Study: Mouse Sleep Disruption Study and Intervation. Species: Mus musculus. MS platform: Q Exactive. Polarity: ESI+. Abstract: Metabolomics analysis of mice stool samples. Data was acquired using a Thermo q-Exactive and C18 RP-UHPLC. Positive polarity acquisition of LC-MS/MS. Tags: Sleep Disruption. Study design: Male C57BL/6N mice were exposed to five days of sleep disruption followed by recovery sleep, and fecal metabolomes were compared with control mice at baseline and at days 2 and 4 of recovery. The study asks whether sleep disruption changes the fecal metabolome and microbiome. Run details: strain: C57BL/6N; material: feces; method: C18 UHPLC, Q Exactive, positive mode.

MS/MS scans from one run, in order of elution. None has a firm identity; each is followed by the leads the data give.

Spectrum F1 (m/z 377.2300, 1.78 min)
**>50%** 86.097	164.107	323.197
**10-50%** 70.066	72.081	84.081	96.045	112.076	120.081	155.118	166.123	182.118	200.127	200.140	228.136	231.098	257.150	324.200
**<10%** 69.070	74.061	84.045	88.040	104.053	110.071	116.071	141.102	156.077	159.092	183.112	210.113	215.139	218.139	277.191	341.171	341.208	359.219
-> C17H33N2O7+; most likely C17H32N2O7 as [M+H]+. No structure assigned. Estimated probability 0.71.
Peak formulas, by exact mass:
69.070 C5H9+
70.066 C4H8N+
72.081 C4H10N+
74.061 C3H8NO+
84.045 C4H6NO+
84.081 C5H10N+
86.097 C5H12N+
88.040 C3H6NO2+
96.045 C5H6NO+
112.076 C6H10NO+
116.071 C5H10NO2+
141.102 C7H13N2O+
155.118 C8H15N2O+
159.092 C10H11N2+
164.107 C10H14NO+
166.123 C10H16NO+
182.118 C10H16NO2+
183.112 C9H15N2O2+
200.127 C10H18NO3+
215.139 C10H19N2O3+
218.139 C10H20NO4+
231.098 C9H15N2O5+
257.150 C12H21N2O4+
277.191 C16H25N2O2+
323.197 C17H27N2O4+
341.208 C17H29N2O5+
359.219 C17H31N2O6+

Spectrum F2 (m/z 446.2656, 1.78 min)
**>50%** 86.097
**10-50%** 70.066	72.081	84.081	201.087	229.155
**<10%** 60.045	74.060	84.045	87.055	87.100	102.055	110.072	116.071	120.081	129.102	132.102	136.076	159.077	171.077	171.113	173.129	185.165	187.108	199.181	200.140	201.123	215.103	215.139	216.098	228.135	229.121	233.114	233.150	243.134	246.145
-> Candidate ion formulas, none certain: C24H36N3O5+ (score 0.17, explains 100%). Fragments with one fitting formula: 116.071 C5H10NO2+, 102.055 C4H8NO2+, 87.055 C3H7N2O+, 86.097 C5H12N+, 84.081 C5H10N+, 84.045 C4H6NO+, 74.060 C3H8NO+, 72.081 C4H10N+, 70.066 C4H8N+, 60.045 C2H6NO+. Often a marker: 86.097 (leucine or isoleucine immonium), 70.066 (proline immonium); isomers are possible.

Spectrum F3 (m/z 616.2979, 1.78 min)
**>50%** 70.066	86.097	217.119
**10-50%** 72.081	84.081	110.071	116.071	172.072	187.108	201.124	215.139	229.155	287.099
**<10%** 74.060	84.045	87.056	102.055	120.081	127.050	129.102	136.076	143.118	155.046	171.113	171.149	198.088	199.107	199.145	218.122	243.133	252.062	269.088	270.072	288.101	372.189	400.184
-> C25H42N7O11+; most likely C25H41N7O11 as [M+H]+. No structure assigned. A better scan would help confirm this. Estimated probability 0.75.
Peak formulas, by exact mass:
70.066 C4H8N+
72.081 C4H10N+
74.060 C3H8NO+
84.045 C4H6NO+
84.081 C5H10N+
86.097 C5H12N+
87.056 C3H7N2O+
102.055 C4H8NO2+
110.071 C5H8N3+
116.071 C5H10NO2+
127.050 C5H7N2O2+
129.102 C6H13N2O+
136.076 C8H10NO+
143.118 C7H15N2O+
155.046 C6H7N2O3+
171.113 C8H15N2O2+
171.149 C9H19N2O+
172.072 C6H10N3O3+
187.108 C8H15N2O3+
198.088 C8H12N3O3+
199.107 C9H15N2O3+
199.145 C10H19N2O2+
201.124 C9H17N2O3+
215.139 C10H19N2O3+
229.155 C11H21N2O3+

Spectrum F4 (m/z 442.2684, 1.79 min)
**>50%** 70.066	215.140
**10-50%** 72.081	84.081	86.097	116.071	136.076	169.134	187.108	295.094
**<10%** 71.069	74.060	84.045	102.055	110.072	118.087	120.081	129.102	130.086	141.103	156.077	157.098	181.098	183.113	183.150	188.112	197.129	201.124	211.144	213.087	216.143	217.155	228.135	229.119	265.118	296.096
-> Fragments with one fitting formula: 116.071 C5H10NO2+, 102.055 C4H8NO2+, 86.097 C5H12N+, 84.081 C5H10N+, 84.045 C4H6NO+, 72.081 C4H10N+, 70.066 C4H8N+. Often a marker: 86.097 (leucine or isoleucine immonium), 70.066 (proline immonium); isomers are possible.

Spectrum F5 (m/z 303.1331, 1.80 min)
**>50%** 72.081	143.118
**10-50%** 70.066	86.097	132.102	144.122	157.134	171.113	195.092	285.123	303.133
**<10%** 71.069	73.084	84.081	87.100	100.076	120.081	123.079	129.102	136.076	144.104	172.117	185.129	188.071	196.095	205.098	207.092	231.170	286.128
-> Ion formula probably C16H19N2O4+. A better scan would help confirm this. Estimated probability 0.84.
Peak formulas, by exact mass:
70.066 C4H8N+
72.081 C4H10N+
84.081 C5H10N+
86.097 C5H12N+
132.102 C6H14NO2+
171.113 C8H15N2O2+
195.092 C13H11N2+
285.123 C16H17N2O3+
303.133 precursor

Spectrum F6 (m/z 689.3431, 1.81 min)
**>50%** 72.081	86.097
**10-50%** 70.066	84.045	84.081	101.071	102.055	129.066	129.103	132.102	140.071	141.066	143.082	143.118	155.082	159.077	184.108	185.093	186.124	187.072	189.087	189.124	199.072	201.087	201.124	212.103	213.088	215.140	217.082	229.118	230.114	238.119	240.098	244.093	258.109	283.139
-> Ion formula probably C28H49N8O12+. Estimated probability 0.82.
Peak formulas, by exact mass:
70.066 C4H8N+
72.081 C4H10N+
84.045 C4H6NO+
84.081 C5H10N+
86.097 C5H12N+
101.071 C4H9N2O+
102.055 C4H8NO2+
129.066 C5H9N2O2+
129.103 C6H13N2O+
132.102 C6H14NO2+
140.071 C7H10NO2+
141.066 C6H9N2O2+
143.082 C6H11N2O2+
143.118 C7H15N2O+
155.082 C7H11N2O2+
159.077 C6H11N2O3+
184.108 C8H14N3O2+
185.093 C8H13N2O3+
186.124 C8H16N3O2+
187.072 C7H11N2O4+
189.087 C7H13N2O4+
189.124 C8H17N2O3+
201.087 C8H13N2O4+
201.124 C9H17N2O3+
212.103 C9H14N3O3+
215.140 C10H19N2O3+
229.118 C10H17N2O4+
238.119 C11H16N3O3+

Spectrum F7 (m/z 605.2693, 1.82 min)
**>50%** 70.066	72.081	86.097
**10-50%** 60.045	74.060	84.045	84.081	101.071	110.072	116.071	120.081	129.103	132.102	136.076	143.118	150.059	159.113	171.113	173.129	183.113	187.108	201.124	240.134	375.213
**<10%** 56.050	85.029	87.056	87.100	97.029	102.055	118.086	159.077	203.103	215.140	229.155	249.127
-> Ion formula probably C29H38N6NaO7+. This ion alone may not settle the call. Estimated probability 0.56.
Peak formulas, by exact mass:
56.050 C3H6N+
60.045 C2H6NO+
70.066 C4H8N+
72.081 C4H10N+
74.060 C3H8NO+
84.045 C4H6NO+
84.081 C5H10N+
85.029 C4H5O2+
86.097 C5H12N+
87.056 C3H7N2O+
97.029 C5H5O2+
101.071 C4H9N2O+
102.055 C4H8NO2+
110.072 C5H8N3+
116.071 C5H10NO2+
118.086 C5H12NO2+
129.103 C6H13N2O+
132.102 C6H14NO2+
136.076 C8H10NO+
143.118 C7H15N2O+
159.077 C6H11N2O3+
159.113 C7H15N2O2+
171.113 C8H15N2O2+
173.129 C8H17N2O2+
183.113 C9H15N2O2+
187.108 C8H15N2O3+
201.124 C9H17N2O3+
240.134 C11H18N3O3+

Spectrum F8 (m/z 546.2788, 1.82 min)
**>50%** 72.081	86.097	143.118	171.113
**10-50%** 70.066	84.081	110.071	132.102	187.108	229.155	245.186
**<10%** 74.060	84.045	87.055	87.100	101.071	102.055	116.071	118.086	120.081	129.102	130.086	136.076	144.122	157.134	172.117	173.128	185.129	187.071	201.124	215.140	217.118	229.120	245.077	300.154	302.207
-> C23H40N5O10+; most likely C23H39N5O10 as [M+H]+. No structure assigned. Estimated probability 0.76.
Peak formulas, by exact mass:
70.066 C4H8N+
72.081 C4H10N+
74.060 C3H8NO+
84.045 C4H6NO+
84.081 C5H10N+
86.097 C5H12N+
87.055 C3H7N2O+
101.071 C4H9N2O+
102.055 C4H8NO2+
110.071 C5H8N3+
116.071 C5H10NO2+
129.102 C6H13N2O+
130.086 C6H12NO2+
132.102 C6H14NO2+
136.076 C8H10NO+
143.118 C7H15N2O+
157.134 C8H17N2O+
171.113 C8H15N2O2+
173.128 C8H17N2O2+
185.129 C9H17N2O2+
187.071 C7H11N2O4+
187.108 C8H15N2O3+
201.124 C9H17N2O3+
215.140 C10H19N2O3+
217.118 C9H17N2O4+
229.120 C10H17N2O4+
229.155 C11H21N2O3+
245.077 C9H13N2O6+
245.186 C12H25N2O3+
300.154 C13H22N3O5+
302.207 C14H28N3O4+

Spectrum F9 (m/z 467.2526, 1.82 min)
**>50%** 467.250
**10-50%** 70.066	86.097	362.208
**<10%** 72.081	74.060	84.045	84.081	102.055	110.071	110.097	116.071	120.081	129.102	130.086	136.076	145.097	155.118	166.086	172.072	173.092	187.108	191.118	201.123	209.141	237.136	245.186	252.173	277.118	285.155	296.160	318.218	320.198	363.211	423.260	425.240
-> Ion formula probably C22H35N4O7+. A better scan would help confirm this. Estimated probability 0.71.
Peak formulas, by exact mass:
70.066 C4H8N+
72.081 C4H10N+
74.060 C3H8NO+
84.045 C4H6NO+
84.081 C5H10N+
86.097 C5H12N+
102.055 C4H8NO2+
110.071 C5H8N3+
110.097 C7H12N+
116.071 C5H10NO2+
129.102 C6H13N2O+
130.086 C6H12NO2+
136.076 C8H10NO+
145.097 C6H13N2O2+
155.118 C8H15N2O+
166.086 C9H12NO2+
172.072 C6H10N3O3+
173.092 C7H13N2O3+
187.108 C8H15N2O3+
191.118 C11H15N2O+
201.123 C9H17N2O3+
209.141 C10H17N4O+
237.136 C11H17N4O2+
245.186 C12H25N2O3+
277.118 C14H17N2O4+
285.155 C12H21N4O4+
296.160 C14H22N3O4+
318.218 C18H28N3O2+
320.198 C17H26N3O3+
362.208 C19H28N3O4+
423.260 C21H35N4O5+
425.240 C20H33N4O6+
467.250 precursor

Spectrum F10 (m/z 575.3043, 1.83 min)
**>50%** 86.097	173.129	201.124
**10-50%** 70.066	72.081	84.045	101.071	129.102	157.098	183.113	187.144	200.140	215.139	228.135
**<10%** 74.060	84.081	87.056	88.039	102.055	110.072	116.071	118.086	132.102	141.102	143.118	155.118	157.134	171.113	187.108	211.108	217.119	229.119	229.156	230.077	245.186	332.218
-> C24H43N6O10+; most likely C24H42N6O10 as [M+H]+. No structure assigned. A better scan would help confirm this. Estimated probability 0.81.
Peak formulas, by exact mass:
70.066 C4H8N+
72.081 C4H10N+
74.060 C3H8NO+
84.045 C4H6NO+
84.081 C5H10N+
86.097 C5H12N+
87.056 C3H7N2O+
88.039 C3H6NO2+
101.071 C4H9N2O+
102.055 C4H8NO2+
110.072 C5H8N3+
116.071 C5H10NO2+
118.086 C5H12NO2+
129.102 C6H13N2O+
132.102 C6H14NO2+
141.102 C7H13N2O+
143.118 C7H15N2O+
155.118 C8H15N2O+
157.098 C7H13N2O2+
157.134 C8H17N2O+
171.113 C8H15N2O2+
173.129 C8H17N2O2+
183.113 C9H15N2O2+
187.108 C8H15N2O3+
187.144 C9H19N2O2+
200.140 C9H18N3O2+
201.124 C9H17N2O3+
211.108 C10H15N2O3+
215.139 C10H19N2O3+
228.135 C10H18N3O3+
229.156 C11H21N2O3+
230.077 C8H12N3O5+
245.186 C12H25N2O3+
332.218 C15H30N3O5+

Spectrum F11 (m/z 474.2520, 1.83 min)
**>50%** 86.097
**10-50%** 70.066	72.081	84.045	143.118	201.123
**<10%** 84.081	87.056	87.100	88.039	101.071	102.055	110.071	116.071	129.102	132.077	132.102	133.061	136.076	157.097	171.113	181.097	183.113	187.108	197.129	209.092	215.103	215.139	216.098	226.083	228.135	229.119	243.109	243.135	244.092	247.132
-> Fragments with one fitting formula: 116.071 C5H10NO2+, 102.055 C4H8NO2+, 101.071 C4H9N2O+, 88.039 C3H6NO2+, 87.056 C3H7N2O+, 86.097 C5H12N+, 84.081 C5H10N+, 84.045 C4H6NO+, 72.081 C4H10N+, 70.066 C4H8N+. Often a marker: 86.097 (leucine or isoleucine immonium), 70.066 (proline immonium); isomers are possible.

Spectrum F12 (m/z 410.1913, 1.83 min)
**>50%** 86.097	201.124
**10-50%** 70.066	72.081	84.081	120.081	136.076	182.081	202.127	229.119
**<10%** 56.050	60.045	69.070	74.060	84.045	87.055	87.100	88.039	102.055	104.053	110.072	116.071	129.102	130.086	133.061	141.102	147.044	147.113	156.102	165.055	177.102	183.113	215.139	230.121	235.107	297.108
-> Tentatively Asp-Ile-Tyr, CCC(C)C(NC(=O)C(N)CC(=O)O)C(=O)NC(Cc1ccc(O)cc1)C(=O)O or a related isomer (C19H27N3O7, [M+H]+). Estimated probability 0.52.
Structure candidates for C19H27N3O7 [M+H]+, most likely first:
Asp-Ile-Tyr, CCC(C)C(NC(=O)C(N)CC(=O)O)C(=O)NC(Cc1ccc(O)cc1)C(=O)O 0.32
Asp-Leu-Tyr, CC(C)CC(NC(=O)C(N)CC(=O)O)C(=O)NC(Cc1ccc(O)cc1)C(=O)O 0.08
other 0.60
Peak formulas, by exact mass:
70.066 C4H8N+
72.081 C4H10N+
74.060 C3H8NO+
84.045 C4H6NO+
84.081 C5H10N+
86.097 C5H12N+
88.039 C3H6NO2+
110.072 C5H8N3+
116.071 C5H10NO2+
129.102 C6H13N2O+
130.086 C6H12NO2+
136.076 C8H10NO+
141.102 C7H13N2O+
156.102 C8H14NO2+
165.055 C9H9O3+
182.081 C9H12NO3+
183.113 C9H15N2O2+
201.124 C9H17N2O3+
215.139 C10H19N2O3+
229.119 C10H17N2O4+

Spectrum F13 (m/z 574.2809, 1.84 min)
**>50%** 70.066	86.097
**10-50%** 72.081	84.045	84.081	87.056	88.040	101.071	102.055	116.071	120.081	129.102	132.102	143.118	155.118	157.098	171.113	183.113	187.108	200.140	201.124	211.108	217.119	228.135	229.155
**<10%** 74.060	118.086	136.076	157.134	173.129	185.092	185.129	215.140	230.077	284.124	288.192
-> C23H40N7O10+; most likely C23H39N7O10 as [M+H]+. No structure assigned. Estimated probability 0.78.
Peak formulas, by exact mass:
70.066 C4H8N+
72.081 C4H10N+
74.060 C3H8NO+
84.045 C4H6NO+
84.081 C5H10N+
86.097 C5H12N+
87.056 C3H7N2O+
88.040 C3H6NO2+
101.071 C4H9N2O+
102.055 C4H8NO2+
116.071 C5H10NO2+
118.086 C5H12NO2+
129.102 C6H13N2O+
132.102 C6H14NO2+
136.076 C8H10NO+
143.118 C7H15N2O+
155.118 C8H15N2O+
157.098 C7H13N2O2+
157.134 C8H17N2O+
171.113 C8H15N2O2+
173.129 C8H17N2O2+
183.113 C9H15N2O2+
185.092 C8H13N2O3+
185.129 C9H17N2O2+
187.108 C8H15N2O3+
200.140 C9H18N3O2+
201.124 C9H17N2O3+
211.108 C10H15N2O3+
215.140 C10H19N2O3+
228.135 C10H18N3O3+
229.155 C11H21N2O3+

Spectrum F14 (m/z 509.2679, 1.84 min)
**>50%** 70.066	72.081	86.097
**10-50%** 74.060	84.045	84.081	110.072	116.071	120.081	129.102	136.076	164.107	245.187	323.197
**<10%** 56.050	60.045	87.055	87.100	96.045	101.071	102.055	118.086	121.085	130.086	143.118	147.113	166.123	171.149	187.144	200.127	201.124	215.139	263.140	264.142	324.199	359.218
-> Ion formula probably C21H38N6NaO7+. This ion alone may not settle the call. Estimated probability 0.67.
Peak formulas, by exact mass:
56.050 C3H6N+
60.045 C2H6NO+
70.066 C4H8N+
72.081 C4H10N+
74.060 C3H8NO+
84.045 C4H6NO+
84.081 C5H10N+
86.097 C5H12N+
87.055 C3H7N2O+
96.045 C5H6NO+
101.071 C4H9N2O+
102.055 C4H8NO2+
110.072 C5H8N3+
116.071 C5H10NO2+
118.086 C5H12NO2+
129.102 C6H13N2O+
130.086 C6H12NO2+
136.076 C8H10NO+
143.118 C7H15N2O+
147.113 C6H15N2O2+
164.107 C10H14NO+
166.123 C10H16NO+
171.149 C9H19N2O+
187.144 C9H19N2O2+
215.139 C10H19N2O3+
264.142 C10H19N5NaO2+

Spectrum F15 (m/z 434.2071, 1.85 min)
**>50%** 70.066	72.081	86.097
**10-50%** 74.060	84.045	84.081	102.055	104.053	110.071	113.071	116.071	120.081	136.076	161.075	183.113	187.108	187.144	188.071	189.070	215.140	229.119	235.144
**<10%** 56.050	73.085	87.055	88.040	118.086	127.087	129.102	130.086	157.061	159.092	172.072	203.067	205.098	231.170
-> Candidate ion formulas, none certain: C25H28N3O4+ (score 0.30, explains 91%). Fragments with one fitting formula: 159.092 C10H11N2+, 118.086 C5H12NO2+, 116.071 C5H10NO2+, 113.071 C5H9N2O+, 102.055 C4H8NO2+, 88.040 C3H6NO2+, 87.055 C3H7N2O+, 86.097 C5H12N+, 84.081 C5H10N+, 84.045 C4H6NO+, 74.060 C3H8NO+, 72.081 C4H10N+, 70.066 C4H8N+, 56.050 C3H6N+. Often a marker: 86.097 (leucine or isoleucine immonium), 84.081 (lysine or pipecolate immonium), 70.066 (proline immonium); isomers are possible.

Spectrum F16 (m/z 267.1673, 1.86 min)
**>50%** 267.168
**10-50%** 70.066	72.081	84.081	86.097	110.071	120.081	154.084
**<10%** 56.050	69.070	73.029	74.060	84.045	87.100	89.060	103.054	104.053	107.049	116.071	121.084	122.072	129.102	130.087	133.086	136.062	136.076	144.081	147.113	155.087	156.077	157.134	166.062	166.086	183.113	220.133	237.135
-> Tentatively Leucylleucine, CC(C)CC(N)C(=O)NC(CC(C)C)C(=O)O or a related isomer (C12H24N2O3, [M+Na]+). Estimated probability 0.58.
Structure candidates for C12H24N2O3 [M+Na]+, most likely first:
Isoleucylisoleucine, CCC(C)C(N)C(=O)NC(C(=O)O)C(C)CC 0.06
H-Ile-Leu-OH, CCC(C)C(N)C(=O)NC(CC(C)C)C(=O)O 0.04
Leucylleucine, CC(C)CC(N)C(=O)NC(CC(C)C)C(=O)O 0.04
other 0.86
Peak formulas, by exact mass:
56.050 C3H6N+
69.070 C5H9+
70.066 C4H8N+
72.081 C4H10N+
73.029 C3H5O2+
74.060 C3H8NO+
84.045 C4H6NO+
84.081 C5H10N+
86.097 C5H12N+
103.054 C8H7+
107.049 C7H7O+
116.071 C5H10NO2+
129.102 C6H13N2O+
130.087 C6H12NO2+
136.076 C8H10NO+
147.113 C6H15N2O2+
154.084 C6H13NNaO2+
166.086 C9H12NO2+
183.113 C9H15N2O2+
267.168 precursor
